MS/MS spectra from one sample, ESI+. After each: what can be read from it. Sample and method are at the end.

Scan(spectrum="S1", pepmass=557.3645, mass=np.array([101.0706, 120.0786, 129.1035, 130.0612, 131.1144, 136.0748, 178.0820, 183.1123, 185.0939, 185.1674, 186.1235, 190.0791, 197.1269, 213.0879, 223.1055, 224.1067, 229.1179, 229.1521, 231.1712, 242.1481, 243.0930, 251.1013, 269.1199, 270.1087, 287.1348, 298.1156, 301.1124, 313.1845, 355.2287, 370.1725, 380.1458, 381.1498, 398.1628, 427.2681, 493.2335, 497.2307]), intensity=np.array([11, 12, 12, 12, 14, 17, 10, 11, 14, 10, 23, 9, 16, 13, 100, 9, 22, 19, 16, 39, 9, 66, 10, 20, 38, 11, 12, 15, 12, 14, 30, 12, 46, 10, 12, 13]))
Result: Small ions: 136.0748 C8H10NO+, 101.0706 C4H9N2O+. Formula: undetermined. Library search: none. RT = 238 s

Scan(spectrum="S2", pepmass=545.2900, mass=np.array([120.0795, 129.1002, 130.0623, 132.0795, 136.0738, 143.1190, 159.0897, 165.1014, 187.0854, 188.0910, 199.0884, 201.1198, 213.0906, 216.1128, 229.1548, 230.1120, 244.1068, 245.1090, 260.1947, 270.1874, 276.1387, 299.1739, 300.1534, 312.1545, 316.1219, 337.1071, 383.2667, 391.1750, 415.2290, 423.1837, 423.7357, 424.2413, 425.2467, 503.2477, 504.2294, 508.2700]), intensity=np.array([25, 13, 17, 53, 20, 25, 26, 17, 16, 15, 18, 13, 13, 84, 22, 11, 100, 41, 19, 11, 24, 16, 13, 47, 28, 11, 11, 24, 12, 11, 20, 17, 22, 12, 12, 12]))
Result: Small ions: 165.1014 C9H13N2O+, 132.0795 C9H10N+, 120.0795 C8H10N+. Formula: undetermined. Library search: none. RT = 240 s

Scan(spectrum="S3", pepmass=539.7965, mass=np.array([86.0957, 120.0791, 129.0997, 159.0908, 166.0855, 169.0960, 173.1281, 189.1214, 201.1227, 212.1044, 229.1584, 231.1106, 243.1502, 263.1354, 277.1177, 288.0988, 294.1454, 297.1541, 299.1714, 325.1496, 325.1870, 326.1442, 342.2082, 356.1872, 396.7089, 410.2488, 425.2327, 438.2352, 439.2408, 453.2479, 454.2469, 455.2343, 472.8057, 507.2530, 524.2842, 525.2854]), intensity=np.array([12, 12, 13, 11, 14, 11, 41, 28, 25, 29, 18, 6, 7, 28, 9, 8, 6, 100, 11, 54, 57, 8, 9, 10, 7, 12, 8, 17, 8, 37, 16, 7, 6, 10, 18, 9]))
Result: Small ions: 159.0908 C10H11N2+, 86.0957 C5H12N+. Formula: undetermined. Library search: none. RT = 242 s

Scan(spectrum="S4", pepmass=636.3586, mass=np.array([101.0679, 120.0825, 132.1013, 136.0736, 171.1098, 185.1635, 186.1666, 201.1222, 207.1077, 211.1433, 213.1605, 215.1376, 229.1144, 230.1132, 233.1604, 245.0699, 247.1068, 263.1024, 263.1408, 265.1183, 266.1191, 275.0973, 293.1110, 295.1639, 296.1644, 342.2022, 343.2017, 358.1604, 359.1693, 388.1826, 406.1931, 424.2063, 471.2414, 477.2650, 478.2651, 636.3508]), intensity=np.array([13, 17, 28, 22, 11, 72, 25, 15, 9, 9, 100, 23, 39, 12, 9, 10, 16, 11, 15, 39, 11, 10, 31, 44, 11, 80, 15, 33, 9, 9, 26, 15, 11, 14, 10, 12]), ann=["", "", "C6H14NO2+", "C6H8N4+•", "", "C10H21N2O+", "", "C9H17N2O3+", "C6H15N4O4+", "C11H19N2O2+", "", "C10H19N2O3+", "C8H15N5O3+•", "", "", "C16H9N2O+", "C13H15N2O3+", "C16H13N3O+•", "C19H19O+", "C16H15N3O+•", "", "C9H15N4O6+", "C14H17N2O5+", "C15H23N2O4+", "", "", "", "", "", "C20H26N3O5+", "C20H28N3O6+", "", "C21H35N4O8+", "C21H39N3O9+•", "", "C31H50N5O9+ (precursor)"])
Result: Ion C31H50N5O9+, likely [M+H]+ of C31H49N5O9; structure open. RT = 233 s

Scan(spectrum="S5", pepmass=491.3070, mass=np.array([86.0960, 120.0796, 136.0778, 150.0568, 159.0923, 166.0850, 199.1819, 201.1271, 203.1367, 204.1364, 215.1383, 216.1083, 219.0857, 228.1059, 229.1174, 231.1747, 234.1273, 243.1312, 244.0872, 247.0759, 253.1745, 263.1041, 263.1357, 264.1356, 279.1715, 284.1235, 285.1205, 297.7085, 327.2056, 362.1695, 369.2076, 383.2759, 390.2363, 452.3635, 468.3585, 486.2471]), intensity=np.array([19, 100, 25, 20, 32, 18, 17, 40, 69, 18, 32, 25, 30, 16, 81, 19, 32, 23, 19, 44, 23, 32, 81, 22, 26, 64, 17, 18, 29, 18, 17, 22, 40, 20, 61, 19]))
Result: Small ions: 120.0796 C8H10N+, 86.0960 C5H12N+. Formula: undetermined. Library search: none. RT = 231 s

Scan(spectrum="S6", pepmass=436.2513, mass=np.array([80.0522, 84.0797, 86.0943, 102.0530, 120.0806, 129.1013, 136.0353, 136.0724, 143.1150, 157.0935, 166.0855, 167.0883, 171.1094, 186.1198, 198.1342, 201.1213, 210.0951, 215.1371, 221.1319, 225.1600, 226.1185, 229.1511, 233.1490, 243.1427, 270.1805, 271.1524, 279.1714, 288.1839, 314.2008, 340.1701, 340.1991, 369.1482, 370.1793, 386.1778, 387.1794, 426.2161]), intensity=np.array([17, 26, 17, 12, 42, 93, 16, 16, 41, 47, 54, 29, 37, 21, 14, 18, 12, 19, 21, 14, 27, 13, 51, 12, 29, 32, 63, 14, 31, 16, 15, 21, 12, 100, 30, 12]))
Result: Small ions: 129.1013 C6H13N2O+, 120.0806 C8H10N+, 84.0797 C5H10N+. Formula: undetermined. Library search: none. RT = 236 s

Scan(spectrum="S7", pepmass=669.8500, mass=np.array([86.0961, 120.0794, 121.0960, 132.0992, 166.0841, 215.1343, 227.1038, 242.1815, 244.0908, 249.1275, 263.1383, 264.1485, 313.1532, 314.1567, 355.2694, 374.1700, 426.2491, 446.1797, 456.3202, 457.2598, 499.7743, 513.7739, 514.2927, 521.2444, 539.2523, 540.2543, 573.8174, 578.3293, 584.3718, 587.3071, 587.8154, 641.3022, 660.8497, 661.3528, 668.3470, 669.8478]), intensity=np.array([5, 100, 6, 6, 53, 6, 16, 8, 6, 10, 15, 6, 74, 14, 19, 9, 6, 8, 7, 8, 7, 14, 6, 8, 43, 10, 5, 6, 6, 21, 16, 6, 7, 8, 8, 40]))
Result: Small ions: 121.0960 C4H13N2O2+, 120.0794 C8H10N+, 86.0961 C5H12N+. Formula: undetermined. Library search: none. RT = 240 s

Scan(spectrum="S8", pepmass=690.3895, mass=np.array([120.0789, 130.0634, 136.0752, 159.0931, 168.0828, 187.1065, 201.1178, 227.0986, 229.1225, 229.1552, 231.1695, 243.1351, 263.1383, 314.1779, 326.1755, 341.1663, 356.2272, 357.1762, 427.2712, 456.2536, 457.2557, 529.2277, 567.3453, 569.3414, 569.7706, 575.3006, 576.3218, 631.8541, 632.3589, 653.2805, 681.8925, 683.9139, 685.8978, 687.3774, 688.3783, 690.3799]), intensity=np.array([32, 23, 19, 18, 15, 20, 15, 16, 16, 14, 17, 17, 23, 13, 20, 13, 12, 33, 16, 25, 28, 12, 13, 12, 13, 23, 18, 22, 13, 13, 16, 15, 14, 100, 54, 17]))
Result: Small ions: 136.0752 C8H10NO+, 130.0634 C9H8N+. Formula: undetermined. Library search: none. RT = 237 s

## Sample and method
Organism: Homo sapiens
MS platform: maXis
Material: sputum
Extract: ethyl acetate and methanol
Method: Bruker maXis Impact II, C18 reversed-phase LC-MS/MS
Clinical group: cystic fibrosis
Dataset: Longitudinal CF Sputum Samples
Accession: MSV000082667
